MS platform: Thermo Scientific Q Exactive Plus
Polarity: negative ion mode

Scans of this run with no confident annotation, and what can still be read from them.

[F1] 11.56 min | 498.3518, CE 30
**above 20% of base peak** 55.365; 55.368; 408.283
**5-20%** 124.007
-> Tentative composition C28H49O7-. The selected precursor is its M+1 isotope peak. The spectrum may be mixed.

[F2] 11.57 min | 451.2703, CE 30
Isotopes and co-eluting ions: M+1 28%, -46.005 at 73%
**above 20% of base peak** 405.265 [C24H37O5- loss of CH2O2]
**5-20%** 406.268
**below 5%** 361.276; 405.320; 451.268 [precursor]
-> Ion formula C25H39O7-; adduct and structure open. Class: Steroids and steroid derivatives. This scan alone may not settle the call.

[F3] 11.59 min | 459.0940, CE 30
**above 20% of base peak** 51.029; 121.029 [C7H5O2-]; 313.072 [C17H13O6- loss of C5H6O5]; 401.088 [C20H17O9- loss of C2H2O2]; 401.196
**5-20%** 51.026; 59.014 [C2H3O2-]; 111.081 [C7H11O-]; 113.061 [C6H9O2-]; 139.077 [C8H11O2-]; 155.071 [C8H11O3-]; 157.087; 181.065 [C13H9O-]; 215.129; 225.056 [C14H9O3-]; 243.103 [C15H15O3-]; 345.170; 357.062 [C18H13O8- loss of C4H6O3]; 383.188; 402.091
**below 5%** 75.009 [C2H3O3-]; 95.050; 137.024; 197.119; 243.177; 314.074; 402.200; 441.226
-> Ion C22H19O11-, likely [M-H]- of C22H20O11; structure open. The spectrum may be mixed.

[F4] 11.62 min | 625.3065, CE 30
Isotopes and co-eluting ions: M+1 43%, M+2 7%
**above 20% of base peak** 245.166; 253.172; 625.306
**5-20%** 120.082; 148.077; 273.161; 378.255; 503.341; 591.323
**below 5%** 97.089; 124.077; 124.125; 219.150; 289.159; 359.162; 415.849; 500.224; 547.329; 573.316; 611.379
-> No confident match or formula.

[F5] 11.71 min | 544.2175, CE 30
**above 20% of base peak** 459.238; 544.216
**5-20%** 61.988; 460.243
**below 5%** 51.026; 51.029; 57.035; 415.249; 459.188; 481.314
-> Tentative composition C26H35NNaO10-. Another ion of the same compound would help confirm this. The spectrum may be mixed.

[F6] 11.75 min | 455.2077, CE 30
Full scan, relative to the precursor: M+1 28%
**above 20% of base peak** 455.207 [precursor]
**5-20%** 95.050 [C6H7O-]; 113.061 [C6H9O2-]; 297.149 [C19H21O3- loss of C7H10O4]
**below 5%** 59.014 [C2H3O2-]; 61.988; 133.066 [C9H9O-]; 137.097 [C9H13O-]; 189.993; 227.202; 243.104; 409.286; 437.253
-> Tentative composition C26H31O7-.

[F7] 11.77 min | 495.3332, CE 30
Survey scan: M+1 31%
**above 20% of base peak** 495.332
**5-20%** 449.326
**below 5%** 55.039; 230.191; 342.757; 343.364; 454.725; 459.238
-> Tentative composition C28H47O7-.

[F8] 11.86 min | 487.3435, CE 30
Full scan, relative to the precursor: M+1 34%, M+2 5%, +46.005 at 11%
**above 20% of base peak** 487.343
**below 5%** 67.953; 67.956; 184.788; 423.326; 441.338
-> Ion formula C30H47O5-; adduct and structure open.

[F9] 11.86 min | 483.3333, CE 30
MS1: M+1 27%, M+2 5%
**above 20% of base peak** 69.965; 96.960; 125.097 [C8H13O-]; 255.233 [C16H31O2-]; 483.335 [precursor]
**5-20%** 85.959; 241.151
-> Tentative composition C27H47O7-.

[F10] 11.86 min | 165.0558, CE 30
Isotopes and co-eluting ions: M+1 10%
**above 20% of base peak** 67.975; 147.045 [C9H7O2- loss of H2O]; 165.056 [precursor]
**5-20%** 119.050 [C8H7O- loss of CH2O2]; 121.029 [C7H5O2- loss of C2H4O]; 125.873; 129.035 [C9H5O- loss of 2 H2O]; 157.863
**below 5%** 61.988; 79.911; 96.970; 113.090; 138.996; 148.049
-> Tentative composition C9H9O3-. May be an in-source fragment.

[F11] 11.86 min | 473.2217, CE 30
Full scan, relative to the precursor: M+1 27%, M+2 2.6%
**above 20% of base peak** 96.960 [HO4S-]; 473.221 [precursor]
**5-20%** 121.029 [C7H5O2-]; 401.088
**below 5%** 68.015; 146.939; 311.223 [C18H31O4- loss of C5H6O4S]; 313.072; 357.062; 413.256
-> Tentative composition C23H37O8S-. Another ion of the same compound would help confirm this.

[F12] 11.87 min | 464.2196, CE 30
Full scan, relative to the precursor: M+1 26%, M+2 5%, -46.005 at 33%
**above 20% of base peak** 96.960; 120.082 [C8H10N-]; 124.077 [C7H10NO-]; 257.166 [C16H21N2O-]; 289.156 [C16H21N2O3- loss of C10H9NO2]; 418.213 [C25H28N3O3- loss of CH2O2]
**5-20%** 61.086; 61.988; 68.948; 73.030 [C3H5O2-]; 116.051 [C8H6N-]; 145.051 [C6H9O4-]; 164.071 [C9H10NO2-]; 241.891; 290.161; 318.169; 327.145; 357.250; 421.295
-> Ion formula C26H30N3O5-; adduct and structure open.

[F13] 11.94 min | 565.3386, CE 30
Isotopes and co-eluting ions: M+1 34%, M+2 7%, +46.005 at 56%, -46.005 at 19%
**above 20% of base peak** 519.333 [C30H47O7- loss of CH2O2]
**5-20%** 67.991; 520.336
**below 5%** 471.307
-> Tentative composition C31H49O9-.

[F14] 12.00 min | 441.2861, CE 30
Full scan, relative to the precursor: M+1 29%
**above 20% of base peak** 441.286 [precursor]
**5-20%** 101.024 [C4H5O3-]; 423.277
**below 5%** 59.014 [C2H3O2-]; 61.988; 71.014 [C3H3O2-]; 73.029 [C3H5O2-]; 83.050 [C5H7O-]; 96.960; 98.876; 101.061 [C5H9O2-]; 115.040 [C5H7O3-]; 145.051 [C6H9O4-]; 214.995; 251.202 [C16H27O2- loss of C8H14O5]; 291.787; 310.955; 379.285 [C23H39O4- loss of CH2O3]
-> Ion formula C24H41O7-; adduct and structure open.

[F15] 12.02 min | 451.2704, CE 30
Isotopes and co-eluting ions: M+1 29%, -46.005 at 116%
**above 20% of base peak** 405.264 [C24H37O5- loss of CH2O2]
**5-20%** 345.245; 406.268; 407.317
**below 5%** 73.964; 79.031; 194.973; 317.363; 387.253 [C24H35O4- loss of CH2O2 + H2O]
-> Ion formula C25H39O7-; adduct and structure open. Class: Steroids and steroid derivatives. This scan alone may not settle the call.

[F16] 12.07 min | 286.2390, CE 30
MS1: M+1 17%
**above 20% of base peak** 286.239 [precursor]
**below 5%** 68.026; 68.030; 70.030; 74.061 [C3H8NO-]; 118.051 [C4H8NO3- loss of C12H24]; 240.234; 242.213 [C14H28NO2- loss of C2H4O]; 268.228 [C16H30NO2- loss of H2O]
-> Ion formula C16H32NO3-; adduct and structure open.
